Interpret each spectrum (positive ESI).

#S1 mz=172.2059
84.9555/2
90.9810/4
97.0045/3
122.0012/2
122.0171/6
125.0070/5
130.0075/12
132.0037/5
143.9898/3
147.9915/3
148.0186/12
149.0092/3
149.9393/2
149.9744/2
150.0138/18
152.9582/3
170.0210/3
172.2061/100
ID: Best ion formula, uncertain: C11H26N+. RT = 3.2 min

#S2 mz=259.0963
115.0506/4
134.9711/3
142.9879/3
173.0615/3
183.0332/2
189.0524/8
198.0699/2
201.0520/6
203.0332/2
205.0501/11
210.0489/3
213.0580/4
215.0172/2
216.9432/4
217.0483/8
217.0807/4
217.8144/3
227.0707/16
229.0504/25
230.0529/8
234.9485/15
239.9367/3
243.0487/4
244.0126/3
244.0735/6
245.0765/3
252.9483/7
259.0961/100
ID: Ion formula C15H15O4+; adduct and structure open. RT = 3.7 min

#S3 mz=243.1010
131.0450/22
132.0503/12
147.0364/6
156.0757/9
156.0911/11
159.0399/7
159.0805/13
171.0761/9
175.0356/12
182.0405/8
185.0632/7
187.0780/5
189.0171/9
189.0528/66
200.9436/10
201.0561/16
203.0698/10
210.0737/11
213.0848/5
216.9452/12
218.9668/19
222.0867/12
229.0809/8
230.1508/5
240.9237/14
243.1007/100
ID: C15H15O3+; most likely C15H14O3 as [M+H]+. No structure assigned. RT = 3.9 min

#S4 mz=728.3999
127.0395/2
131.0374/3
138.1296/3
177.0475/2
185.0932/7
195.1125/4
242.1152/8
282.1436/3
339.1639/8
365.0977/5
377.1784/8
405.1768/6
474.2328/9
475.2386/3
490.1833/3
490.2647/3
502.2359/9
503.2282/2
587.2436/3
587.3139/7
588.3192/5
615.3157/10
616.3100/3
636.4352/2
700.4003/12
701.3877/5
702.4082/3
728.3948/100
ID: Best ion formula, uncertain: C36H54N7O9+. RT = 3.9 min.
Candidates for C36H53N7O9 [M+H]+, with the chance of each: CC(C)CC1NC(=O)C(Cc2ccc(O)cc2)NC(=O)CNC(=O)C(CO)NC(=O)C2CCCN2C(=O)C2CCCN2C(=O)C(CC(C)C)NC1=O 0.14; other 0.86
Annotated peaks: 127.0395 C6H7O3+; 185.0932 C8H13N2O3+; 195.1125 C10H15N2O2+; 490.1833 C23H28N3O9+; 587.2436 C27H35N6O9+; 700.4003 C35H54N7O8+; 701.3877 C35H53N6O9+; 728.3948 C36H54N7O9+ precursor

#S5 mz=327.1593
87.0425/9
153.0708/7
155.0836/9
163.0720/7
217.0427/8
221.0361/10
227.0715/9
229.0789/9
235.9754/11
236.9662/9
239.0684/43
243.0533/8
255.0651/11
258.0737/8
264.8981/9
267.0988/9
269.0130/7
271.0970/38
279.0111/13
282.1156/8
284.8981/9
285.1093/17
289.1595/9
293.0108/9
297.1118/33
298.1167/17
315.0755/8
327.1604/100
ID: Ion formula C20H23O4+; adduct and structure open. RT = 3.8 min

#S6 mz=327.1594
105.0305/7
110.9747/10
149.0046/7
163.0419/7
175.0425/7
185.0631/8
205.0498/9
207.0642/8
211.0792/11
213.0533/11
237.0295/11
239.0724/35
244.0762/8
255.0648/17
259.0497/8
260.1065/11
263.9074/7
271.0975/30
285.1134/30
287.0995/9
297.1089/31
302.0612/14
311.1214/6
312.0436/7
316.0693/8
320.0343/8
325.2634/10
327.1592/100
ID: Best ion formula, uncertain: C20H23O4+. RT = 3.3 min

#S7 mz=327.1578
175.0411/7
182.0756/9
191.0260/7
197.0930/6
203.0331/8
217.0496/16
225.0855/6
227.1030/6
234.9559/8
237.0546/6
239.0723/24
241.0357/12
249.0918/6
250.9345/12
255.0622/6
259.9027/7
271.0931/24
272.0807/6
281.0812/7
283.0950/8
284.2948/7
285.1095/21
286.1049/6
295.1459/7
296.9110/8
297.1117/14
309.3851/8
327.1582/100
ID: Best ion formula, uncertain: C20H23O4+. This scan alone may not settle the call. RT = 3.8 min

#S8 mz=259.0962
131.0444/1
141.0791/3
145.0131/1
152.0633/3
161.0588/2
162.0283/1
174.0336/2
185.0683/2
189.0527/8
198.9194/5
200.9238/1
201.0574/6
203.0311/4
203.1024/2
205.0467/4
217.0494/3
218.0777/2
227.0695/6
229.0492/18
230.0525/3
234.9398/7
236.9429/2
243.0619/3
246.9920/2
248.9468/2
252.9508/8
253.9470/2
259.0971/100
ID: Best ion formula, uncertain: C15H15O4+. RT = 3.7 min

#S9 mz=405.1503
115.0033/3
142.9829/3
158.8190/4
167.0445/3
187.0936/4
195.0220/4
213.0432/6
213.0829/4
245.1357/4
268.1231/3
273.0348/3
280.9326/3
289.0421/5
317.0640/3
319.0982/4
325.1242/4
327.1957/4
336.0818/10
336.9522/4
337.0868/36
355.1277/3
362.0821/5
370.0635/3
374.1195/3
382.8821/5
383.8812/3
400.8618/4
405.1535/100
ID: Best ion formula, uncertain: C19H26NaO8+. This scan alone may not settle the call. RT = 3.8 min.
Annotated peaks: 115.0033 C4H3O4+; 142.9829 CH3O8+; 187.0936 C7H16NaO4+; 273.0348 C12H10NaO6+; 317.0640 C14H14NaO7+; 325.1242 C14H22NaO7+; 337.0868 C14H18NaO8+; 405.1535 C19H26NaO8+ precursor

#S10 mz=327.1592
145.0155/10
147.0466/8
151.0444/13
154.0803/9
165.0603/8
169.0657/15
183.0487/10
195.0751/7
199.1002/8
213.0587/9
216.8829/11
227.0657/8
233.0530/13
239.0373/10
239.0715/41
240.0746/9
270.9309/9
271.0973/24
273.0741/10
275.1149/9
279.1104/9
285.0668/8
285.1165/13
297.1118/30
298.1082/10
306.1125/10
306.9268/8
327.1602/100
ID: Best ion formula, uncertain: C20H23O4+. RT = 3.3 min

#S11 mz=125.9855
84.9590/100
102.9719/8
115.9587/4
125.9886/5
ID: Reads as calcium adduct ion (CaC3H4NO2+). RT = 3.9 min

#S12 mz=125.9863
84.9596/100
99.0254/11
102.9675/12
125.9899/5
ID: Reads as calcium adduct ion (CaC3H4NO2+). This scan alone may not settle the call. RT = 3.8 min

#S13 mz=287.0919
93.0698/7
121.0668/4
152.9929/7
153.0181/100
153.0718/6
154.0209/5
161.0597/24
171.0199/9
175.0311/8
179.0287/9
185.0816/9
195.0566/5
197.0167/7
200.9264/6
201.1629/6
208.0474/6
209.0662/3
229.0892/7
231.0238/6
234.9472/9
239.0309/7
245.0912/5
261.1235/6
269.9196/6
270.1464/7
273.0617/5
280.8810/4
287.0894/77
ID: [M+H]+ of C16H14O5; a weak lead is isosakuranetin, COc1ccc(C2CC(=O)c3c(O)cc(O)cc3O2)cc1 or something close to it. RT = 3.6 min.
Candidates for C16H14O5 [M+H]+, with the chance of each: isosakuranetin, COc1ccc(C2CC(=O)c3c(O)cc(O)cc3O2)cc1 0.25; other 0.75
Annotated peaks: 93.0698 C7H9+; 153.0181 C7H5O4+; 161.0597 C10H9O2+; 287.0894 C16H15O5+ precursor

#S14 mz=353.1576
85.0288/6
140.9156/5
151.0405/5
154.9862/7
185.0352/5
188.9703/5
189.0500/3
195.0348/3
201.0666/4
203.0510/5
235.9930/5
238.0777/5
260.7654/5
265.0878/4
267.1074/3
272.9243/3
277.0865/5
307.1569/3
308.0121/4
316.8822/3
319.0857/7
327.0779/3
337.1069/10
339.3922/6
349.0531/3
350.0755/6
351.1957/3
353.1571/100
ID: Best ion formula, uncertain: C16H26NaO7+. This scan alone may not settle the call. RT = 3.9 min

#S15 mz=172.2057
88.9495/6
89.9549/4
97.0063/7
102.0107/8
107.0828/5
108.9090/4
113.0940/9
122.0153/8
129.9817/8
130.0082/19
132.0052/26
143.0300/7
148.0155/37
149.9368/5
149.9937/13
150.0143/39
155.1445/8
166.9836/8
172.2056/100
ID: Best ion formula, uncertain: C11H26N+. Some main peaks are unassigned, so the spectrum may be mixed. RT = 3.2 min

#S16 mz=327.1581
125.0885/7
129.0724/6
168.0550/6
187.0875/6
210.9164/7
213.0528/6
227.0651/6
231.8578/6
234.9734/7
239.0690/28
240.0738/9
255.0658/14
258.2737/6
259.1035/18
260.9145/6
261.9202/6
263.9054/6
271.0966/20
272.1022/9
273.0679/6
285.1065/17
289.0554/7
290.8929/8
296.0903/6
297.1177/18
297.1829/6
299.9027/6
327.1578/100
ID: Best ion formula, uncertain: C20H23O4+. RT = 3.2 min

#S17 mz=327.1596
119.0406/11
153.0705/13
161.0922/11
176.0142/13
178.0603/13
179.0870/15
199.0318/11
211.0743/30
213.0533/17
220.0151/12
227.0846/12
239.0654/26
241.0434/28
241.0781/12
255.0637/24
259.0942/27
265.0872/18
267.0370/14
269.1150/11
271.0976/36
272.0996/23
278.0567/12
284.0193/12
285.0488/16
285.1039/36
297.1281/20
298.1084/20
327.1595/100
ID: Best ion formula, uncertain: C20H23O4+. RT = 3.2 min

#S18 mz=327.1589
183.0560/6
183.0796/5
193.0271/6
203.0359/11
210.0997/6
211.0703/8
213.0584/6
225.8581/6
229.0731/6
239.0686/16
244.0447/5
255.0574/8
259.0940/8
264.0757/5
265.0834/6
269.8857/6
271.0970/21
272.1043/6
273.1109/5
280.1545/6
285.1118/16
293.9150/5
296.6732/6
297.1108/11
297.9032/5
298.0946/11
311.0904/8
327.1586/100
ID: C20H23O4+; most likely C20H22O4 as [M+H]+. No structure assigned. RT = 3.8 min

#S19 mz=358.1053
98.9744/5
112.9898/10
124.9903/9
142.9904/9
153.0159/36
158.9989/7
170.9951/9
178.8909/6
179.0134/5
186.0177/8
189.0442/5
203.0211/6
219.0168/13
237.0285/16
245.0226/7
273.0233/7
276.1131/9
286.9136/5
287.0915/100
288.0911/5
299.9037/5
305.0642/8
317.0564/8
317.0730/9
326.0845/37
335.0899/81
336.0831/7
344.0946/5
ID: Likely metal adduct ion. RT = 3.5 min

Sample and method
Organism or sample type: Citrus sinensis
Instrument: maXis 4G
Preparation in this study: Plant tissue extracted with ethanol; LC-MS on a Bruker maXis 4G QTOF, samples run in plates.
Health: Sick
Genotype: rootstock: 897 (Cleo x Flying Dragon Trifoliate)
Hlb disease rating: 4
Strain: Ruby Red
Material: Budwood
Study: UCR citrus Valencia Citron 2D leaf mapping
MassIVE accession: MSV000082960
